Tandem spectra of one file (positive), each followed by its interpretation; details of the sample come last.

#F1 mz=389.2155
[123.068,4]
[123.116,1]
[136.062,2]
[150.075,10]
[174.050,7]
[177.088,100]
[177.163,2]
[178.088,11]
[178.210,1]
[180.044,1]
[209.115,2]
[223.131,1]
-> Likely formula C15H28N6O6 ([M+H]+, ion C15H29N6O6+). This scan alone may not settle the call. tR 173 s.
Assigned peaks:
177.088 C7H9N6+
174.050 C5H8N3O4+
150.075 C5H12NO4+
Chance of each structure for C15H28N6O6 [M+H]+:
COCN(COC)c1nc(N(COC)COC)nc(N2COC(C)OC2)n1, p=0.09
COCN(COC)c1nc(N(COC)COC)nc(N(COC)C(C)=O)n1 (in silico), p=0.03
other, p=0.88

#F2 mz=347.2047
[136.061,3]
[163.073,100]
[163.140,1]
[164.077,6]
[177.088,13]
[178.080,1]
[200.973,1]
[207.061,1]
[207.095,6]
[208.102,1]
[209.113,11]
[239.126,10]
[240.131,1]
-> Tentatively COCNc1nc(N(COC)COC)nc(N(COC)COC)n1 (C13H26N6O5, [M+H]+). Likely class: Triazines. tR 142 s.
Assigned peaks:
209.113 C7H17N2O5+
177.088 C7H9N6+
163.073 C6H7N6+
Chance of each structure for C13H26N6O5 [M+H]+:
COCNc1nc(N(COC)COC)nc(N(COC)COC)n1, p=0.69
other, p=0.31

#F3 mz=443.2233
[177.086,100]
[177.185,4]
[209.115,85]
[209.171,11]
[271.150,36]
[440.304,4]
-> [M+Na]+ of C16H32N6O7; a weak lead is COCOCN(COC)c1nc(N(COC)COC)nc(N(COC)COC)n1 or something close to it. Likely class: Organonitrogen compounds. This scan alone may not settle the call. tR 177 s.
Assigned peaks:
209.171 C6H21N6O2+
Chance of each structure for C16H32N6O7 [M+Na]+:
COCOCN(COC)c1nc(N(COC)COC)nc(N(COC)COC)n1, p=0.22
COCN(COC)c1nc(N(COC)COC)nc(N(COC)COCCO)n1 (in silico), p=0.10
other, p=0.68

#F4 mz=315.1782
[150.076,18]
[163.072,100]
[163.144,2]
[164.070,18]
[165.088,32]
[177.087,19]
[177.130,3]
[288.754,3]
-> Best ion formula, uncertain: C12H23N6O4+. This ion alone may not settle the call. tR 138 s.
Assigned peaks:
177.087 C6H13N2O4+
164.070 C9H10NO2+

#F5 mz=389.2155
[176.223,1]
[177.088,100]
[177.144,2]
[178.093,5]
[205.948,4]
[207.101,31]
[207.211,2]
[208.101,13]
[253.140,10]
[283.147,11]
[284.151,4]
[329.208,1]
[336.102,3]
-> Likely formula C15H28N6O6 ([M+H]+, ion C15H29N6O6+). tR 175 s.
Assigned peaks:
177.088 C7H9N6+
Chance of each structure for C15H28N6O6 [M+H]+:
COCN(COC)c1nc(N(COC)COC)nc(N2COC(C)OC2)n1, p=0.10
COCN(COC)c1nc(N(COC)COC)nc(N(COC)C(C)=O)n1 (in silico), p=0.03
other, p=0.87

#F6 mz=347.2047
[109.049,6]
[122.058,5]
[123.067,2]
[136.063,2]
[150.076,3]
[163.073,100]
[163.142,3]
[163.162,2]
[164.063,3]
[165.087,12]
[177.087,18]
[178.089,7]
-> Tentatively COCNc1nc(N(COC)COC)nc(N(COC)COC)n1 (C13H26N6O5, [M+H]+). This scan alone may not settle the call. tR 140 s.
Assigned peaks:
163.073 C6H7N6+
Chance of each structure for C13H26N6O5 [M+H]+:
COCNc1nc(N(COC)COC)nc(N(COC)COC)n1, p=0.64
other, p=0.36

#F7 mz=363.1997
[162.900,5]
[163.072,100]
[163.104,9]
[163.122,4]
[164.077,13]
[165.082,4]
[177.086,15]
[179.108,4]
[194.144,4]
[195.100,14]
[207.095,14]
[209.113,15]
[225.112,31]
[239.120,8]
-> Likely formula C13H26N6O6 ([M+H]+, ion C13H27N6O6+). Likely class: Organonitrogen compounds. This scan alone may not settle the call. tR 136 s.
Assigned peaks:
209.113 C7H17N2O5+
163.122 C10H15N2+
163.072 C6H7N6+
Chance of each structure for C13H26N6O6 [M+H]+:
COCN(CO)c1nc(N(CO)COC)nc(N(COC)COC)n1, p=0.38
COCN(COC)c1nc(N(CO)CO)nc(N(COC)COC)n1, p=0.17
COCN(CO)c1nc(N(COC)COC)nc(N(CO)C(C)O)n1, p=0.03
other, p=0.42

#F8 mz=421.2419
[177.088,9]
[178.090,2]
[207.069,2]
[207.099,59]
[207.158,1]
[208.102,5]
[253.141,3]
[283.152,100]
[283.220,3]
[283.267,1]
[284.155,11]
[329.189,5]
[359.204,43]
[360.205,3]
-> Likely COCOCN(COC)c1nc(N(COC)COC)nc(N(COC)COC)n1 (C16H32N6O7, [M+H]+). Likely class: Organonitrogen compounds. tR 174 s.
Assigned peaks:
359.204 C14H27N6O5+ (loss of C2H6O2)
Chance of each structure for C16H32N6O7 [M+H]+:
COCOCN(COC)c1nc(N(COC)COC)nc(N(COC)COC)n1, p=0.74
other, p=0.26

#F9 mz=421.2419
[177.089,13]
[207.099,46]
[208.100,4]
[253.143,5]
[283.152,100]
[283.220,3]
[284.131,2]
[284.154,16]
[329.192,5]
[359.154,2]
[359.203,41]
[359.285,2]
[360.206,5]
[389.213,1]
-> Likely COCOCN(COC)c1nc(N(COC)COC)nc(N(COC)COC)n1 (C16H32N6O7, [M+H]+). Likely class: Organonitrogen compounds. tR 173 s.
Assigned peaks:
359.203 C14H27N6O5+ (loss of C2H6O2)
329.192 C13H25N6O4+ (loss of C3H8O3)
207.099 C8H11N6O+
177.089 C7H9N6+
Chance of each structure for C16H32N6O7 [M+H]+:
COCOCN(COC)c1nc(N(COC)COC)nc(N(COC)COC)n1, p=0.74
other, p=0.26

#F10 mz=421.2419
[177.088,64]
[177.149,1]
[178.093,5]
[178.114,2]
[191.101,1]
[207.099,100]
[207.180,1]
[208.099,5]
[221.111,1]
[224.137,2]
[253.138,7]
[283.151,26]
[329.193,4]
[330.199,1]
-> Likely COCOCN(COC)c1nc(N(COC)COC)nc(N(COC)COC)n1 (C16H32N6O7, [M+H]+). Likely class: Organonitrogen compounds. tR 173 s.
Assigned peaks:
253.138 C9H21N2O6+
207.099 C8H11N6O+
177.088 C7H9N6+
Chance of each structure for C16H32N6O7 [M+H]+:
COCOCN(COC)c1nc(N(COC)COC)nc(N(COC)COC)n1, p=0.76
other, p=0.24

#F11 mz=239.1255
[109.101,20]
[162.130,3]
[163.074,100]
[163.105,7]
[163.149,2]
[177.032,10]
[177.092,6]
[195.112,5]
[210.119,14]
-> Fragments with one fitting formula: 109.101 C8H13+. No confident formula. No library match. tR 145 s.

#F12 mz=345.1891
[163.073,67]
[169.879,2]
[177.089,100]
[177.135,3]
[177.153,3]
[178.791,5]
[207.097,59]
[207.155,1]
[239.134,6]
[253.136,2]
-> No confident formula. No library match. tR 146 s.

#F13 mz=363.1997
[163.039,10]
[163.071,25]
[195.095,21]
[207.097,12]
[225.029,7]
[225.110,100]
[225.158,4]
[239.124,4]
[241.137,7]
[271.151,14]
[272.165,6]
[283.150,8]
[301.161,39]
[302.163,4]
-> Likely formula C13H26N6O6 ([M+H]+, ion C13H27N6O6+). tR 136 s.
Assigned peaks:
301.161 C11H21N6O4+ (loss of C2H6O2)
283.150 C11H19N6O3+ (loss of C2H8O3)
271.151 C10H19N6O3+ (loss of C3H8O3)
225.110 C10H15N3O3+•
207.097 C7H15N2O5+
163.071 C5H11N2O4+
163.039 C9H7O3+
Chance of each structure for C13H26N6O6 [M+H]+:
COCN(CO)c1nc(N(CO)COC)nc(N(COC)COC)n1, p=0.51
COCN(COC)c1nc(N(CO)CO)nc(N(COC)COC)n1, p=0.08
other, p=0.41

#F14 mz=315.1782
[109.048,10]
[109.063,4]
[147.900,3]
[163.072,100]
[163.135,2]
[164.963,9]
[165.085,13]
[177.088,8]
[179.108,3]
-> Best ion formula, uncertain: C12H23N6O4+. This ion alone may not settle the call. tR 139 s.
Assigned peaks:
177.088 C6H13N2O4+
109.048 C3H9O4+

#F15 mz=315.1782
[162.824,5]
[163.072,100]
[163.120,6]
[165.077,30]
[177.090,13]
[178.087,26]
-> No confident formula. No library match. tR 141 s.

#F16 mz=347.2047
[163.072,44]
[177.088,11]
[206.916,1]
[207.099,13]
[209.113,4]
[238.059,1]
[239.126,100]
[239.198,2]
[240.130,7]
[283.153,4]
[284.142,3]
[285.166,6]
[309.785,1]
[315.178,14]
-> Tentatively COCNc1nc(N(COC)COC)nc(N(COC)COC)n1 (C13H26N6O5, [M+H]+). Likely class: Triazines. tR 141 s.
Assigned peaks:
315.178 C12H23N6O4+ (loss of CH4O)
285.166 C11H21N6O3+ (loss of C2H6O2)
239.126 C11H17N3O3+•
209.113 C7H17N2O5+
207.099 C10H13N3O2+•
177.088 C7H9N6+
163.072 C6H7N6+
Chance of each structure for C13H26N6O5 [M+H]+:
COCNc1nc(N(COC)COC)nc(N(COC)COC)n1, p=0.68
other, p=0.32

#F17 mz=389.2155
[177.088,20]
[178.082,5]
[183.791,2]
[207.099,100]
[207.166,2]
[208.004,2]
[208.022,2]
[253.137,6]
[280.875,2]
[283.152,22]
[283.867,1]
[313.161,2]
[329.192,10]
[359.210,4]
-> Likely formula C15H28N6O6 ([M+H]+, ion C15H29N6O6+). tR 176 s.
Assigned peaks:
329.192 C13H25N6O4+ (loss of C2H4O2)
207.099 C8H11N6O+
178.082 C5H12N3O4+
177.088 C7H9N6+
Chance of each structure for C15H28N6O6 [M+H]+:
COCN(COC)c1nc(N(COC)COC)nc(N2COC(C)OC2)n1, p=0.09
COCN(CC=O)c1nc(N(COC)COC)nc(N(COC)COC)n1, p=0.06
other, p=0.85

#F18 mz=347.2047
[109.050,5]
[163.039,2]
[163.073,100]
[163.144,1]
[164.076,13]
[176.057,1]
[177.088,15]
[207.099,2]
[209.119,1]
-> Tentatively COCNc1nc(N(COC)COC)nc(N(COC)COC)n1 (C13H26N6O5, [M+H]+). This scan alone may not settle the call. tR 141 s.
Assigned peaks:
163.073 C6H7N6+
Chance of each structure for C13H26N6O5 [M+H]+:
COCNc1nc(N(COC)COC)nc(N(COC)COC)n1, p=0.64
other, p=0.36

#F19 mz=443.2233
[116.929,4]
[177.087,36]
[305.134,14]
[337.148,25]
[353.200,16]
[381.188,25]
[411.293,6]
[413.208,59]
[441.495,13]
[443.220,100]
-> Composition C16H32N6NaO7+; not identified further. This scan alone may not settle the call. tR 179 s.

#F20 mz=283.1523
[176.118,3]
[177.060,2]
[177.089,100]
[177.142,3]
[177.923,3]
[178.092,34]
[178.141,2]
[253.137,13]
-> No confident formula. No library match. tR 168 s.

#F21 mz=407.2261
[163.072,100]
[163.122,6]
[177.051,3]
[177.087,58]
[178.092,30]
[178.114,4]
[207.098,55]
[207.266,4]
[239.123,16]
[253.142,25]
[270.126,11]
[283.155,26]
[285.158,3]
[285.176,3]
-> Likely formula C15H30N6O7 ([M+H]+, ion C15H31N6O7+). tR 156 s.
Assigned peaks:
239.123 C8H19N2O6+
163.122 C10H15N2+
Chance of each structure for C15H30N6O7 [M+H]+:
COCOCN(COC)c1nc(N(CO)COC)nc(N(COC)COC)n1, p=0.49
other, p=0.51

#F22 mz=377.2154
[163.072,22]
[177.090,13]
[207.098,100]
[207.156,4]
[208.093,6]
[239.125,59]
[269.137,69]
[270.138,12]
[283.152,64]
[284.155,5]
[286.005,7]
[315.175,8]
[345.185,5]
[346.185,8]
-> Likely COCN(CO)c1nc(N(COC)COC)nc(N(COC)COC)n1 (C14H28N6O6, [M+H]+). Likely class: Organonitrogen compounds. tR 147 s.
Assigned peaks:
345.185 C13H25N6O5+ (loss of CH4O)
315.175 C12H23N6O4+ (loss of C2H6O2)
283.152 C11H19N6O3+ (loss of C3H10O3)
269.137 C12H19N3O4+•
239.125 C11H17N3O3+•
208.093 C6H14N3O5+
Chance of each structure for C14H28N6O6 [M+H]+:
COCN(CO)c1nc(N(COC)COC)nc(N(COC)COC)n1, p=0.76
COCN(COC)c1nc(N(COC)COC)nc(N(COC)OC)n1, p=0.05
other, p=0.19

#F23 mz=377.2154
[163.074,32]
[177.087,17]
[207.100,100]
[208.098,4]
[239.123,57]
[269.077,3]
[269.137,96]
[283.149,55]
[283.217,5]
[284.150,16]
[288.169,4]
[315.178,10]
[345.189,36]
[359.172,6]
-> Likely COCN(CO)c1nc(N(COC)COC)nc(N(COC)COC)n1 (C14H28N6O6, [M+H]+). Likely class: Organonitrogen compounds. tR 144 s.
Assigned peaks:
345.189 C13H25N6O5+ (loss of CH4O)
315.178 C12H23N6O4+ (loss of C2H6O2)
283.149 C11H19N6O3+ (loss of C3H10O3)
269.137 C12H19N3O4+•
239.123 C8H19N2O6+
177.087 C6H13N2O4+
163.074 C10H11O2+
Chance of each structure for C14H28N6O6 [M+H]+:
COCN(CO)c1nc(N(COC)COC)nc(N(COC)COC)n1, p=0.77
COCN(COC)c1nc(N(COC)COC)nc(N(COC)OC)n1, p=0.05
other, p=0.18

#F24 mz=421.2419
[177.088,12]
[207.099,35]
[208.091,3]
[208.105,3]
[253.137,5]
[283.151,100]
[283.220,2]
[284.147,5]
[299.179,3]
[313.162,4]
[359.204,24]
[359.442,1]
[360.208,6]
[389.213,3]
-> Likely COCOCN(COC)c1nc(N(COC)COC)nc(N(COC)COC)n1 (C16H32N6O7, [M+H]+). Likely class: Organonitrogen compounds. tR 171 s.
Assigned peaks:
359.204 C14H27N6O5+ (loss of C2H6O2)
207.099 C8H11N6O+
Chance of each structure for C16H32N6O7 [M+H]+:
COCOCN(COC)c1nc(N(COC)COC)nc(N(COC)COC)n1, p=0.74
other, p=0.26

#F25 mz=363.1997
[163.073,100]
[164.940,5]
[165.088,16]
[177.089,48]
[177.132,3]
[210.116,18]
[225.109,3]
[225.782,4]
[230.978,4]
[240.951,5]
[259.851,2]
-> [M+H]+ of C13H26N6O6; a weak lead is COCN(CO)c1nc(N(COC)COC)nc(N(CO)C(C)O)n1 or something close to it. tR 137 s.
Assigned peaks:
165.088 C6H9N6+
163.073 C6H7N6+
Chance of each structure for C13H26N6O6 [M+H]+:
COCN(CO)c1nc(N(CO)COC)nc(N(COC)COC)n1, p=0.30
COCN(COC)c1nc(N(CO)CO)nc(N(COC)COC)n1, p=0.18
COCN(CO)c1nc(N(COC)COC)nc(N(CO)C(C)O)n1, p=0.03
other, p=0.49

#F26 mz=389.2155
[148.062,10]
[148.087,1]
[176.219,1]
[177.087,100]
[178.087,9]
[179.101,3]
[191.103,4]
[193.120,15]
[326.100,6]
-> Likely formula C15H28N6O6 ([M+H]+, ion C15H29N6O6+). This scan alone may not settle the call. tR 175 s.
Assigned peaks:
193.120 C8H13N6+
148.062 C6H6N5+
Chance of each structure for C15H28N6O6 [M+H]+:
COCN(COC)c1nc(N(COC)COC)nc(N2COC(C)OC2)n1, p=0.09
COCN(COC)c1nc(N(COC)COC)nc(N(COC)C(C)=O)n1 (in silico), p=0.03
other, p=0.88

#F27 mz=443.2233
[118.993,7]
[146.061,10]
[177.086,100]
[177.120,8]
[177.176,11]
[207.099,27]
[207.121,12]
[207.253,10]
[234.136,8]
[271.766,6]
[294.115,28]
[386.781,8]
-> Likely formula C16H32N6O7 ([M+Na]+, ion C16H32N6NaO7+). Likely class: Organonitrogen compounds. This scan alone may not settle the call. tR 179 s.
Assigned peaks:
294.115 C10H17N5NaO4+
146.061 C9H8NO+
Chance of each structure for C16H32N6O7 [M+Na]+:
COCOCN(COC)c1nc(N(COC)COC)nc(N(COC)COC)n1, p=0.22
COCN(COC)c1nc(N(COC)COC)nc(N(COC)COCCO)n1 (in silico), p=0.10
other, p=0.68

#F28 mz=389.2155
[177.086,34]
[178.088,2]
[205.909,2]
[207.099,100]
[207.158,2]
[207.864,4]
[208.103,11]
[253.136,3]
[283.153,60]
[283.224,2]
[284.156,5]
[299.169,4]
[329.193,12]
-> Likely formula C15H28N6O6 ([M+H]+, ion C15H29N6O6+). tR 174 s.
Assigned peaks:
329.193 C13H25N6O4+ (loss of C2H4O2)
299.169 C13H23N4O4+ (loss of C2H6N2O2)
283.153 C13H21N3O4+•
177.086 C6H13N2O4+
Chance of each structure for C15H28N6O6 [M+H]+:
COCN(COC)c1nc(N(COC)COC)nc(N2COC(C)OC2)n1, p=0.09
COCN(CC=O)c1nc(N(COC)COC)nc(N(COC)COC)n1, p=0.06
other, p=0.85

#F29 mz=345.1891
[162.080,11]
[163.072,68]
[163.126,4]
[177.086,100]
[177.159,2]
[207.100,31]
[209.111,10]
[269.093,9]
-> No confident formula. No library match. tR 148 s.

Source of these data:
Organism: Salinispora vitiensis
MS platform: 6520 Quadrupole Time-of-Flight LC/MS
Sample metadata: setting: isolation site: Fiji; time: day 12; extract: ethyl acetate; medium: A1 medium; strain: CNS_801
Study: Salinispora chemotyping project
